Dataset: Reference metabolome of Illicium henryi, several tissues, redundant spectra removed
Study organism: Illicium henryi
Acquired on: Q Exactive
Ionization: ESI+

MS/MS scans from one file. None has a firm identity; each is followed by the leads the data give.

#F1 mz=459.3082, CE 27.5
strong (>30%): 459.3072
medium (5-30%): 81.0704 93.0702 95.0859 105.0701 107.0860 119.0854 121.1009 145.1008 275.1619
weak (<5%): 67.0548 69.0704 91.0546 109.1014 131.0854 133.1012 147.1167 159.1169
Fragments with one fitting formula: 159.1169 C12H15+, 147.1167 C11H15+, 145.1008 C11H13+, 133.1012 C10H13+, 131.0854 C10H11+, 121.1009 C9H13+, 119.0854 C9H11+, 109.1014 C8H13+, 107.0860 C8H11+, 105.0701 C8H9+, 95.0859 C7H11+, 93.0702 C7H9+, 91.0546 C7H7+, 81.0704 C6H9+, 69.0704 C5H9+, 67.0548 C5H7+. Formula candidates: C26H44NaO5+ (96% of fragment height).

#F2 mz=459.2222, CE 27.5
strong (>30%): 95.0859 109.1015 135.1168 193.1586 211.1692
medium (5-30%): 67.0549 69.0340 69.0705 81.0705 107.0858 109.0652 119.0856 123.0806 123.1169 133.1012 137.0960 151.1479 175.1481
[M+H]+ of C22H34O10; a weak lead is CC1=CC(=O)CC(C)(C)C1CCC(C)OC1OC(COC(=O)CC(=O)O)C(O)C(O)C1O or something close to it. Likely class: Fatty Acyls. Estimated probability 0.67.
Possible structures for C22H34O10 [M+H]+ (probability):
  CC1=CC(=O)CC(C)(C)C1CCC(C)OC1OC(COC(=O)CC(=O)O)C(O)C(O)C1O 67%
  none of these 33%
Peak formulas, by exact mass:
  67.0549: C5H7+
  69.0340: C4H5O+
  69.0705: C5H9+
  81.0705: C6H9+
  95.0859: C7H11+
  107.0858: C8H11+
  109.0652: C7H9O+
  109.1015: C8H13+
  119.0856: C9H11+
  123.0806: C8H11O+
  123.1169: C9H15+
  133.1012: C10H13+
  135.1168: C10H15+
  137.0960: C9H13O+
  151.1479: C11H19+
  175.1481: C13H19+
  193.1586: C13H21O+
  211.1692: C13H23O2+

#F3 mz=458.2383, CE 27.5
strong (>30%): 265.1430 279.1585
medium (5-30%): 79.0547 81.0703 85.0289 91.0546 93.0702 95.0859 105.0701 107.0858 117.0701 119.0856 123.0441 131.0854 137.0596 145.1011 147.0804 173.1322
Best ion formula, uncertain: C22H36NO9+. Estimated probability 0.83.
Peak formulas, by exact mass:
  79.0547: C6H7+
  81.0703: C6H9+
  85.0289: C4H5O2+
  91.0546: C7H7+
  93.0702: C7H9+
  95.0859: C7H11+
  105.0701: C8H9+
  107.0858: C8H11+
  117.0701: C9H9+
  119.0856: C9H11+
  123.0441: C7H7O2+
  131.0854: C10H11+
  137.0596: C8H9O2+
  145.1011: C11H13+
  147.0804: C10H11O+
  173.1322: C13H17+
  265.1430: C15H21O4+

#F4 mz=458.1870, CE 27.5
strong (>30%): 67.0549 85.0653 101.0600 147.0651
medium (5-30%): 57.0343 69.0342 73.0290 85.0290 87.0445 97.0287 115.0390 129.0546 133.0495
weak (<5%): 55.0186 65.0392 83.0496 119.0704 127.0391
Ion C17H32NO13+, likely [M+NH4]+ of C17H28O13; structure open. Estimated probability 0.82.
Peak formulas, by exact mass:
  57.0343: C3H5O+
  67.0549: C5H7+
  69.0342: C4H5O+
  73.0290: C3H5O2+
  83.0496: C5H7O+
  85.0290: C4H5O2+
  85.0653: C5H9O+
  87.0445: C4H7O2+
  97.0287: C5H5O2+
  101.0600: C5H9O2+
  115.0390: C5H7O3+
  127.0391: C6H7O3+
  129.0546: C6H9O3+
  133.0495: C5H9O4+
  147.0651: C6H11O4+

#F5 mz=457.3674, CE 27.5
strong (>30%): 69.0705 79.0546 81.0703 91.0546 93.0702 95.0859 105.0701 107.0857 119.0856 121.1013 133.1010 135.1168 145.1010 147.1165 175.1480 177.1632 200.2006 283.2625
Fragments with one fitting formula: 147.1165 C11H15+, 145.1010 C11H13+, 135.1168 C10H15+, 133.1010 C10H13+, 121.1013 C9H13+, 119.0856 C9H11+, 107.0857 C8H11+, 105.0701 C8H9+, 95.0859 C7H11+, 93.0702 C7H9+, 91.0546 C7H7+, 81.0703 C6H9+, 79.0546 C6H7+, 69.0705 C5H9+.

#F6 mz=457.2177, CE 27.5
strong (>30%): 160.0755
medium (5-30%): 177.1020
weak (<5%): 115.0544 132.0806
Fragments with one fitting formula: 160.0755 C10H10NO+. Formula candidates: C21H33N2O9+ (94% of fragment height).

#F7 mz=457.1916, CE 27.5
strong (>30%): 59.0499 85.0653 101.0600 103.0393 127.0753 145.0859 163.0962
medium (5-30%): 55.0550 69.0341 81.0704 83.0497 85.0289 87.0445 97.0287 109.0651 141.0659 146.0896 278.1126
Best ion formula, uncertain: C18H33O13+. Estimated probability 0.86.
Peak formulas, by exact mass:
  55.0550: C4H7+
  59.0499: C3H7O+
  69.0341: C4H5O+
  81.0704: C6H9+
  83.0497: C5H7O+
  85.0289: C4H5O2+
  85.0653: C5H9O+
  87.0445: C4H7O2+
  97.0287: C5H5O2+
  101.0600: C5H9O2+
  103.0393: C4H7O3+
  109.0651: C7H9O+
  127.0753: C7H11O2+
  145.0859: C7H13O3+
  163.0962: C7H15O4+

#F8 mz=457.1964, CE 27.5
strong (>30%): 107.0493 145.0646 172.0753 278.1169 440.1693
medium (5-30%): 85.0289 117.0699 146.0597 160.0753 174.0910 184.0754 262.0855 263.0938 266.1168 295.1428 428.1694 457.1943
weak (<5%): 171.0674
Ion C24H29N2O7+, likely [M+H]+ of C24H28N2O7; structure open. Estimated probability 0.79.
Possible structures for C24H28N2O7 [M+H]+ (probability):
  COc1ccc2[nH]c3c(c2c1)CCNC3c1ccc(OC2OC(CO)C(O)C(O)C2O)cc1 (in silico) 19%
  none of these 81%
Peak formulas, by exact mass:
  85.0289: C4H5O2+
  107.0493: C7H7O+
  117.0699: C9H9+
  145.0646: C10H9O+
  146.0597: C9H8NO+
  160.0753: C10H10NO+
  172.0753: C11H10NO+
  174.0910: C11H12NO+
  184.0754: C12H10NO+
  263.0938: C17H13NO2+•
  457.1943: C24H29N2O7+ precursor

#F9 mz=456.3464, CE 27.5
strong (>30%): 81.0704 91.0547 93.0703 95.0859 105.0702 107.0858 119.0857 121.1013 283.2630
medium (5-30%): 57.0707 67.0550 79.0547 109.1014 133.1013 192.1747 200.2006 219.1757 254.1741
Best ion formula, uncertain: C29H46NO3+. Estimated probability 0.85.
Peak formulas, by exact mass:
  57.0707: C4H9+
  67.0550: C5H7+
  79.0547: C6H7+
  81.0704: C6H9+
  91.0547: C7H7+
  93.0703: C7H9+
  95.0859: C7H11+
  105.0702: C8H9+
  107.0858: C8H11+
  109.1014: C8H13+
  119.0857: C9H11+
  121.1013: C9H13+
  133.1013: C10H13+
  192.1747: C13H22N+
  200.2006: C12H26NO+
  219.1757: C15H23O+
  283.2630: C18H35O2+

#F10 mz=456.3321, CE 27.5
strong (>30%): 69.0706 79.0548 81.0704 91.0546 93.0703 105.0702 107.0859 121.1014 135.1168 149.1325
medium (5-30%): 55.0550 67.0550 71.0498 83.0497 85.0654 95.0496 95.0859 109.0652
Ion C25H46NO6+, likely [M+NH4]+ of C25H42O6; structure open. Estimated probability 0.82.
Peak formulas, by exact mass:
  55.0550: C4H7+
  67.0550: C5H7+
  69.0706: C5H9+
  71.0498: C4H7O+
  79.0548: C6H7+
  81.0704: C6H9+
  83.0497: C5H7O+
  85.0654: C5H9O+
  91.0546: C7H7+
  93.0703: C7H9+
  95.0496: C6H7O+
  95.0859: C7H11+
  105.0702: C8H9+
  107.0859: C8H11+
  109.0652: C7H9O+
  121.1014: C9H13+
  135.1168: C10H15+
  149.1325: C11H17+

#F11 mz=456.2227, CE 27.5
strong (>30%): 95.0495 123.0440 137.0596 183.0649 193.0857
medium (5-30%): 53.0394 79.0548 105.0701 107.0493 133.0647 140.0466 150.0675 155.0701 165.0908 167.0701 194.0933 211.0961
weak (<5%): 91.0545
Best ion formula, uncertain: C22H34NO9+. Estimated probability 0.57.
Peak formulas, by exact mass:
  53.0394: C4H5+
  79.0548: C6H7+
  91.0545: C7H7+
  95.0495: C6H7O+
  105.0701: C8H9+
  107.0493: C7H7O+
  123.0440: C7H7O2+
  133.0647: C9H9O+
  137.0596: C8H9O2+
  140.0466: C7H8O3+•
  150.0675: C9H10O2+•
  155.0701: C8H11O3+
  165.0908: C10H13O2+
  167.0701: C9H11O3+
  183.0649: C9H11O4+
  193.0857: C11H13O3+
  211.0961: C11H15O4+

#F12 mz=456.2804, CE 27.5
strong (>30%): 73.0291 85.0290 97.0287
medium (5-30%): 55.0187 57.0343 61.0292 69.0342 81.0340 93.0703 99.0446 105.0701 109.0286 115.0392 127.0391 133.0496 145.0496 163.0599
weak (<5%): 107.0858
[M+NH4]+ of C20H38O10; a weak lead is CCCCCCCCOC1OC(COC2OC(C)C(O)C(O)C2O)C(O)C(O)C1O or something close to it. Likely class: Fatty Acyls. Estimated probability 0.52.
Peak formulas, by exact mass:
  55.0187: C3H3O+
  57.0343: C3H5O+
  61.0292: C2H5O2+
  69.0342: C4H5O+
  73.0291: C3H5O2+
  81.0340: C5H5O+
  85.0290: C4H5O2+
  93.0703: C7H9+
  97.0287: C5H5O2+
  99.0446: C5H7O2+
  105.0701: C8H9+
  107.0858: C8H11+
  109.0286: C6H5O2+
  115.0392: C5H7O3+
  127.0391: C6H7O3+
  133.0496: C5H9O4+
  145.0496: C6H9O4+
  163.0599: C6H11O5+

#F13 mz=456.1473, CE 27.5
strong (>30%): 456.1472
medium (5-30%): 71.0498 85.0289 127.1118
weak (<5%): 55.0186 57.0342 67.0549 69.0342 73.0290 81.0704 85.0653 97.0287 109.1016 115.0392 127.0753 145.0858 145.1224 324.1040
Fragments with one fitting formula: 145.1224 C8H17O2+, 145.0858 C7H13O3+, 127.1118 C8H15O+, 127.0753 C7H11O2+, 115.0392 C5H7O3+, 109.1016 C8H13+, 97.0287 C5H5O2+, 85.0653 C5H9O+, 85.0289 C4H5O2+, 81.0704 C6H9+, 73.0290 C3H5O2+, 67.0549 C5H7+.

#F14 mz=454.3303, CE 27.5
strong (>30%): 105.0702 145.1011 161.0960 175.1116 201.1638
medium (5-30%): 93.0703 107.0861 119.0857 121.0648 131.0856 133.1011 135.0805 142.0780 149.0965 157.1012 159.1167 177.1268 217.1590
Fragments with one fitting formula: 159.1167 C12H15+, 157.1012 C12H13+, 149.0965 C10H13O+, 145.1011 C11H13+, 135.0805 C9H11O+, 133.1011 C10H13+, 131.0856 C10H11+, 121.0648 C8H9O+, 119.0857 C9H11+, 107.0861 C8H11+, 105.0702 C8H9+, 93.0703 C7H9+. Formula candidates: C29H44NO3+ (96% of fragment height).

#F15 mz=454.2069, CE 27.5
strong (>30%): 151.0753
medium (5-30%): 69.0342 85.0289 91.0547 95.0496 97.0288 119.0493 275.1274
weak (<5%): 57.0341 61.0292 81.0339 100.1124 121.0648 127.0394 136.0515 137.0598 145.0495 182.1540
Ion C22H32NO9+, likely [M+NH4]+ of C22H28O9; structure open. Estimated probability 0.83.
Possible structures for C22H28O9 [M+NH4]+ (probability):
  COc1cc(CCc2ccc(OC3OC(CO)C(O)C(O)C3O)c(OC)c2)ccc1O 14%
  COc1cc(O)cc(CCc2cc(OC)cc(OC3OC(CO)C(O)C(O)C3O)c2)c1 5%
  none of these 81%
Peak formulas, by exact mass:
  61.0292: C2H5O2+
  69.0342: C4H5O+
  85.0289: C4H5O2+
  91.0547: C7H7+
  95.0496: C6H7O+
  97.0288: C5H5O2+
  119.0493: C8H7O+
  127.0394: C6H7O3+
  137.0598: C8H9O2+
  151.0753: C9H11O2+
  275.1274: C16H19O4+

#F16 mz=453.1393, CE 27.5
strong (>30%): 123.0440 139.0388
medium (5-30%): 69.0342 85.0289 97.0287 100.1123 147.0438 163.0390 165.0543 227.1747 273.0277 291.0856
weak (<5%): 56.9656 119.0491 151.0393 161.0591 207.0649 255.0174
[M+H]+ of C21H24O11; a weak lead is Catechin 7-O-glucopyranoside, OCC1OC(Oc2cc(O)c3c(c2)OC(c2ccc(O)c(O)c2)C(O)C3)C(O)C(O)C1O or something close to it. Likely class: Flavonoids. Estimated probability 0.52.
Possible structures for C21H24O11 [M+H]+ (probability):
  Catechin 7-O-glucopyranoside, OCC1OC(Oc2cc(O)c3c(c2)OC(c2ccc(O)c(O)c2)C(O)C3)C(O)C(O)C1O 9%
  Catechin-5-O-glucoside, OCC1OC(Oc2cc(O)cc3c2CC(O)C(c2ccc(O)c(O)c2)O3)C(O)C(O)C1O 5%
  none of these 86%
Peak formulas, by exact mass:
  69.0342: C4H5O+
  85.0289: C4H5O2+
  97.0287: C5H5O2+
  119.0491: C8H7O+
  123.0440: C7H7O2+
  139.0388: C7H7O3+
  147.0438: C9H7O2+
  151.0393: C8H7O3+
  163.0390: C9H7O3+
  165.0543: C9H9O3+

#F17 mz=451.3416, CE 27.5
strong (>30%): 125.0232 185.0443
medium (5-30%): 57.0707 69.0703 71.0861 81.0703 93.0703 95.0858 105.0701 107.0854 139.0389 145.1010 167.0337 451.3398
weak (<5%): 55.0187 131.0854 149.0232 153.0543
Best ion formula, uncertain: C27H47O5+. Estimated probability 0.56.
Peak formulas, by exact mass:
  55.0187: C3H3O+
  57.0707: C4H9+
  69.0703: C5H9+
  71.0861: C5H11+
  81.0703: C6H9+
  93.0703: C7H9+
  95.0858: C7H11+
  105.0701: C8H9+
  107.0854: C8H11+
  125.0232: C6H5O3+
  131.0854: C10H11+
  139.0389: C7H7O3+
  145.1010: C11H13+
  149.0232: C8H5O3+
  153.0543: C8H9O3+
  167.0337: C8H7O4+
  185.0443: C8H9O5+
  451.3398: C27H47O5+ precursor

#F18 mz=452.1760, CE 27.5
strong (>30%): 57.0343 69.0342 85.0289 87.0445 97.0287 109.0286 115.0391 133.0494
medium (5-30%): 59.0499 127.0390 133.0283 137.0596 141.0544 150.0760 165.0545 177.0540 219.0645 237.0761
[M+NH4]+ of C18H26O12; a weak lead is COc1cc(OC2OC(COC3OCC(O)(CO)C3O)C(O)C(O)C2O)ccc1O or something close to it. Estimated probability 0.52.
Possible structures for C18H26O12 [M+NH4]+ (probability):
  COc1cc(OC2OC(COC3OCC(O)(CO)C3O)C(O)C(O)C2O)ccc1O 32%
  COc1cc(OC2OC(CO)C(O)C(O)C2OC2OCC(O)(CO)C2O)ccc1O 5%
  none of these 63%
Peak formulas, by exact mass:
  57.0343: C3H5O+
  59.0499: C3H7O+
  69.0342: C4H5O+
  85.0289: C4H5O2+
  87.0445: C4H7O2+
  97.0287: C5H5O2+
  109.0286: C6H5O2+
  115.0391: C5H7O3+
  127.0390: C6H7O3+
  133.0283: C8H5O2+
  133.0494: C5H9O4+
  137.0596: C8H9O2+
  141.0544: C7H9O3+
  150.0760: C5H12NO4+
  165.0545: C9H9O3+
  177.0540: C10H9O3+
  237.0761: C12H13O5+

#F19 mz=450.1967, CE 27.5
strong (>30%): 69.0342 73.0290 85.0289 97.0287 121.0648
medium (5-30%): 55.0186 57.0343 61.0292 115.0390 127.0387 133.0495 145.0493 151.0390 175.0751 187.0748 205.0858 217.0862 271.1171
[M+NH4]+ of C19H28O11; a weak lead is OCC1OC(OCCc2ccc(O)cc2)C(OC2OCC(O)C(O)C2O)C(O)C1O or something close to it. Likely class: Organooxygen compounds. Estimated probability 0.52.
Possible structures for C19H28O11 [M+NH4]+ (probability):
  OCC1OC(OCCc2ccc(O)cc2)C(OC2OCC(O)C(O)C2O)C(O)C1O 29%
  OCCc1ccc(OC2OC(COC3OCC(O)C(O)C3O)C(O)C(O)C2O)cc1 9%
  Oc1ccc(CCOC2OC(COC3OCC(O)C(O)C3O)C(O)C(O)C2O)cc1 8%
  Darendoside A, OCC1OC(OCCc2ccc(O)cc2)C(OC2OCC(O)(CO)C2O)C(O)C1O 3%
  none of these 51%
Peak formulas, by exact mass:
  55.0186: C3H3O+
  57.0343: C3H5O+
  61.0292: C2H5O2+
  69.0342: C4H5O+
  73.0290: C3H5O2+
  85.0289: C4H5O2+
  97.0287: C5H5O2+
  115.0390: C5H7O3+
  121.0648: C8H9O+
  127.0387: C6H7O3+
  133.0495: C5H9O4+
  145.0493: C6H9O4+
  151.0390: C8H7O3+
  175.0751: C11H11O2+
  187.0748: C12H11O2+
  205.0858: C12H13O3+
  217.0862: C13H13O3+
  271.1171: C13H19O6+

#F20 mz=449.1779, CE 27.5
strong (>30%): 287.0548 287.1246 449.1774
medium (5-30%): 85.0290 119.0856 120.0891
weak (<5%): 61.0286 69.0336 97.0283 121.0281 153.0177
Ion C21H30NaO9+, likely [M+Na]+ of C21H30O9; structure open.

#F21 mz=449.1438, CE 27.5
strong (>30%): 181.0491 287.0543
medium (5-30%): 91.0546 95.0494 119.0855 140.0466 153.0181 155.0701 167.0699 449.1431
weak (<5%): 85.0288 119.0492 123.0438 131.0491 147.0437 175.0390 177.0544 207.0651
Best ion formula, uncertain: C22H25O10+.

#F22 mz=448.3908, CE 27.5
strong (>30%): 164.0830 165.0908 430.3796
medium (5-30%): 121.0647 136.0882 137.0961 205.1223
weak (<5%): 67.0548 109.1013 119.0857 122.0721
Fragments with one fitting formula: 137.0961 C9H13O+, 121.0647 C8H9O+. Formula candidates: C27H50N3O2+ (90% of fragment height).

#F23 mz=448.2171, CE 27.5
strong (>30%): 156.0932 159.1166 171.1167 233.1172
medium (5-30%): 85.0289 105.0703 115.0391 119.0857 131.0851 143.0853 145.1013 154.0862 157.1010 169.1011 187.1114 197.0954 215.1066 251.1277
Best ion formula, uncertain: C20H34NO10+. Estimated probability 0.83.
Peak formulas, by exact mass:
  85.0289: C4H5O2+
  105.0703: C8H9+
  115.0391: C5H7O3+
  119.0857: C9H11+
  131.0851: C10H11+
  143.0853: C11H11+
  145.1013: C11H13+
  154.0862: C8H12NO2+
  156.0932: C12H12+•
  157.1010: C12H13+
  159.1166: C12H15+
  169.1011: C13H13+
  171.1167: C13H15+
  187.1114: C13H15O+
  197.0954: C14H13O+
  215.1066: C14H15O2+
  233.1172: C14H17O3+
  251.1277: C14H19O4+

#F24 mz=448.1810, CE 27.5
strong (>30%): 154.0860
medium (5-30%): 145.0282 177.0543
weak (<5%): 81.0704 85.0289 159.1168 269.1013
Ion C19H30NO11+, likely [M+H]+ of C19H29NO11; structure open. Estimated probability 0.89.
Peak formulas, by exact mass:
  145.0282: C9H5O2+
  154.0860: C8H12NO2+
  177.0543: C10H9O3+

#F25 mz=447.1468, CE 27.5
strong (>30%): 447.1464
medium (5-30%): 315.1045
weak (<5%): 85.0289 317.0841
Best ion formula, uncertain: C17H28NaO12+. Estimated probability 0.83.
Peak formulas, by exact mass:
  315.1045: C12H20NaO8+
  317.0841: C11H18NaO9+
  447.1464: C17H28NaO12+ precursor
